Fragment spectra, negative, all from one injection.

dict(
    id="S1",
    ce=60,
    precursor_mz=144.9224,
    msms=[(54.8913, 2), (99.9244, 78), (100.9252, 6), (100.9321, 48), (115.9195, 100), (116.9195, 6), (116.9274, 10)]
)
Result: Reads as inorganic or metal-containing ion. (p = 0.80). It comes off at 9.3 min.

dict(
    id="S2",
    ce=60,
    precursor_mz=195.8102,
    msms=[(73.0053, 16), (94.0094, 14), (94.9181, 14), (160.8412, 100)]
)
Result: Reads as inorganic or metal-containing ion. (p = 0.65). It comes off at 9.3 min.

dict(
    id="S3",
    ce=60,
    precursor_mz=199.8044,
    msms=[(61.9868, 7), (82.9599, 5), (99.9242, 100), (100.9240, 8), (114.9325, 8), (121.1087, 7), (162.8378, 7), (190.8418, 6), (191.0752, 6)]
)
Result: Reads as inorganic or metal-containing ion. (p = 0.80). It comes off at 9.3 min.

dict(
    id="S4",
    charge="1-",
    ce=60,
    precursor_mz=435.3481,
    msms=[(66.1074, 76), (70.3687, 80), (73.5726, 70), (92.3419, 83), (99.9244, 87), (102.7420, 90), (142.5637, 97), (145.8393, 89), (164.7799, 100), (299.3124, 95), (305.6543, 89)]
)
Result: Tentative composition C27H47O4-. This scan alone may not settle the call. Some main peaks are unassigned, so the spectrum may be mixed. It comes off at 9.4 min.

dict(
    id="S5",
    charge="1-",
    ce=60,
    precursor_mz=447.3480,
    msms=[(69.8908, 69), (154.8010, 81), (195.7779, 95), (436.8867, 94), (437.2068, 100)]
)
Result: Tentative composition C28H47O4-. Some main peaks are unassigned, so the spectrum may be mixed. It comes off at 9.4 min.

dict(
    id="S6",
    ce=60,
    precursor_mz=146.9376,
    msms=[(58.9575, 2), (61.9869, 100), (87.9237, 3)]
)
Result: Reads as inorganic or metal-containing ion. (p = 0.80) The spectrum may be mixed. It comes off at 9.4 min.

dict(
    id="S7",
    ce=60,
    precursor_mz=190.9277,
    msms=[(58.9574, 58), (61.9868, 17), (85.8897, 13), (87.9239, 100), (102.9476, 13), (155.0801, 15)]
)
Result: Reads as inorganic or metal-containing ion. (p = 0.80). It comes off at 9.4 min.

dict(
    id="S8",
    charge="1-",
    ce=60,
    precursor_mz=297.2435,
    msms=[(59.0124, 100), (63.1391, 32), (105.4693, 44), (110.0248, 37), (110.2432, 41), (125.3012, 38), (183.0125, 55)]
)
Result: Composition C18H33O3-; not identified further. Some main peaks are unassigned, so the spectrum may be mixed. It comes off at 9.5 min.

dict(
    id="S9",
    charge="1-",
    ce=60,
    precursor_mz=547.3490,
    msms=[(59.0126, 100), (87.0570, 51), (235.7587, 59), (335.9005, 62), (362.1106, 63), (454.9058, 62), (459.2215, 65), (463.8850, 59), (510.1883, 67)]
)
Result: Tentative composition C28H51O10-. This scan alone may not settle the call. Some main peaks are unassigned, so the spectrum may be mixed. It comes off at 9.6 min.

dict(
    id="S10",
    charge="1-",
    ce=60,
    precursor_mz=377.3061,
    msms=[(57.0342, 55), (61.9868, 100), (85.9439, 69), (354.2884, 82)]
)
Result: Tentative composition C24H41O3-. Some main peaks are unassigned, so the spectrum may be mixed. It comes off at 9.6 min.

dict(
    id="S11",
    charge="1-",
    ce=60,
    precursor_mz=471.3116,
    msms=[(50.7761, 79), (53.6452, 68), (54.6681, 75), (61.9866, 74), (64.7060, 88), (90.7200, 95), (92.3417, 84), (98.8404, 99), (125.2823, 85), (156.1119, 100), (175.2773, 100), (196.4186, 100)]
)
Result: Tentative composition C29H43O5-. This scan alone may not settle the call. Some main peaks are unassigned, so the spectrum may be mixed. It comes off at 9.6 min.

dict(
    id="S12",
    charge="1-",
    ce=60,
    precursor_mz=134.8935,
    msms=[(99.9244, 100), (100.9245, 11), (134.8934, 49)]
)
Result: Reads as inorganic or metal-containing ion. This scan alone may not settle the call. (p = 0.78). It comes off at 9.7 min.

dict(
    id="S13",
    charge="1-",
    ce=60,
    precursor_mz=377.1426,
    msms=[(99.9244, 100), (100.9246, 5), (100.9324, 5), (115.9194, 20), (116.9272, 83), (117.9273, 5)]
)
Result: Probably not a sample metabolite as such: iron adduct ion, FeC16H32NO3Cl-. (p = 0.59). It comes off at 9.7 min.

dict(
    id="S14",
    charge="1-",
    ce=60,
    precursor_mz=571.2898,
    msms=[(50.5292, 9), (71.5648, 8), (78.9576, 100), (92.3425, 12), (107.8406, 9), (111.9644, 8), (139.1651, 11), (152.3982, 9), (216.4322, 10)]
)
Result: Tentative composition C25H48O12P-. This scan alone may not settle the call. It comes off at 9.7 min.

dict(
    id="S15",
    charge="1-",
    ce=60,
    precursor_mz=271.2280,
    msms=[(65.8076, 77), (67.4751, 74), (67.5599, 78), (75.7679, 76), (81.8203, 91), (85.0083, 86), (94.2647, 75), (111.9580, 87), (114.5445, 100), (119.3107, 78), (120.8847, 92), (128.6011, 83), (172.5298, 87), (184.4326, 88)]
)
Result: Tentative composition C16H31O3-. Some main peaks are unassigned, so the spectrum may be mixed. It comes off at 9.8 min.

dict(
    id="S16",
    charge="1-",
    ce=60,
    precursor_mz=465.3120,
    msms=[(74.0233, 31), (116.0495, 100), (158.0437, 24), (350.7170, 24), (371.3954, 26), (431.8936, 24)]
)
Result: Tentative composition C29H41N2O3-. This scan alone may not settle the call. It comes off at 9.8 min.

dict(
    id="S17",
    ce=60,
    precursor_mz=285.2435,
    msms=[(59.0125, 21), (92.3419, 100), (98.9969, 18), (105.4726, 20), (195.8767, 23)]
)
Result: Tentative composition C17H33O3-. Some main peaks are unassigned, so the spectrum may be mixed. It comes off at 9.8 min.

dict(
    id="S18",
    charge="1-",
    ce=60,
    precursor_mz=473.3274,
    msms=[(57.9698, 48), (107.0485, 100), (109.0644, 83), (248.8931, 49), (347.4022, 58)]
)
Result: Tentative composition C29H45O5-. Some main peaks are unassigned, so the spectrum may be mixed. It comes off at 9.8 min.

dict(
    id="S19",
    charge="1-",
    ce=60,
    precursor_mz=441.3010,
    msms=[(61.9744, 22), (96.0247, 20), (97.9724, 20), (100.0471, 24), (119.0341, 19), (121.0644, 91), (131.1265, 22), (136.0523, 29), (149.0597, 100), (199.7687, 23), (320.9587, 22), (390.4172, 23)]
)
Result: Tentative composition C28H41O4-. This scan alone may not settle the call. It comes off at 9.9 min.

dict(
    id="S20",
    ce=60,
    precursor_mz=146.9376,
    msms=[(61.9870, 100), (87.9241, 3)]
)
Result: Reads as inorganic or metal-containing ion. (p = 0.80) The spectrum may be mixed. It comes off at 9.9 min.

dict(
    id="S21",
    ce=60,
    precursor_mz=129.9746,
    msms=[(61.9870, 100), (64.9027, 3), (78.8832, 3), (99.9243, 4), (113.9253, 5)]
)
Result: Reads as inorganic or metal-containing ion. (p = 0.80). It comes off at 9.9 min.

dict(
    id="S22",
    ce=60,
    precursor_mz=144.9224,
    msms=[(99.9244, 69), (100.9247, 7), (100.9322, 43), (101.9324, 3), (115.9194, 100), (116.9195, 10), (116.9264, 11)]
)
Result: Reads as inorganic or metal-containing ion. (p = 0.80). It comes off at 10.0 min.

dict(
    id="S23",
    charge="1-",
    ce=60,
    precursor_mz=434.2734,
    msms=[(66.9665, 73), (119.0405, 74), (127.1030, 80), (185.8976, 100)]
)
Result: Tentative composition C25H40NO3S-. This scan alone may not settle the call. Some main peaks are unassigned, so the spectrum may be mixed. It comes off at 10.0 min.

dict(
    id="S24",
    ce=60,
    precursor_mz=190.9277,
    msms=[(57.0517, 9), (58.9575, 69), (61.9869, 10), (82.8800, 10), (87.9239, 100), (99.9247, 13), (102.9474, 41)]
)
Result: Reads as inorganic or metal-containing ion. (p = 0.80). It comes off at 10.0 min.

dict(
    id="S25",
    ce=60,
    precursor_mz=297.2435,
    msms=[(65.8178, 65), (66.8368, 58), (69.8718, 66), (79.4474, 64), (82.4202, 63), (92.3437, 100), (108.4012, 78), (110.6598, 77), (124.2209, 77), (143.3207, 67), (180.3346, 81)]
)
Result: Composition C18H33O3-; not identified further. This scan alone may not settle the call. Some main peaks are unassigned, so the spectrum may be mixed. It comes off at 10.0 min.

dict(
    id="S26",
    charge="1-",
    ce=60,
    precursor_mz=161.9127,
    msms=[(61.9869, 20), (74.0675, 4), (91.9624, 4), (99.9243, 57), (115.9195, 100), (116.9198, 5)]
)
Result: Reads as inorganic or metal-containing ion. (p = 0.80). It comes off at 10.0 min.

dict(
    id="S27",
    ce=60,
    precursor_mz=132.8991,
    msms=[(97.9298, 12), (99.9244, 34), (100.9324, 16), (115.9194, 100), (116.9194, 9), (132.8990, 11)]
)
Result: Reads as inorganic or metal-containing ion. (p = 0.80) The spectrum may be mixed. It comes off at 10.0 min.

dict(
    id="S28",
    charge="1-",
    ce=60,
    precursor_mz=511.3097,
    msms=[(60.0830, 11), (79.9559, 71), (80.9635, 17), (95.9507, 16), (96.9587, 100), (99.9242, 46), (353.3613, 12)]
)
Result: Composition C28H47O6S-; not identified further. Another ion of the same compound would help confirm this. It comes off at 10.0 min.

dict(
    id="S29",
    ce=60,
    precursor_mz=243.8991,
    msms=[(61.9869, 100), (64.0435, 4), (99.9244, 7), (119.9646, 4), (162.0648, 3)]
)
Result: Reads as inorganic or metal-containing ion. (p = 0.65). It comes off at 10.1 min.

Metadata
Organism: Rattus norvegicus
Acquired on: Thermo Q Exactive Orbitrap
Preparation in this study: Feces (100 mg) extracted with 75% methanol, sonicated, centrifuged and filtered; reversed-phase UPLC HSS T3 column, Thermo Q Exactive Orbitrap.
Health: CCl4-induced liver fibrosis
Time: 2 weeks
Material: feces
Treatment: normal saline (CCl4 model control)
Sample: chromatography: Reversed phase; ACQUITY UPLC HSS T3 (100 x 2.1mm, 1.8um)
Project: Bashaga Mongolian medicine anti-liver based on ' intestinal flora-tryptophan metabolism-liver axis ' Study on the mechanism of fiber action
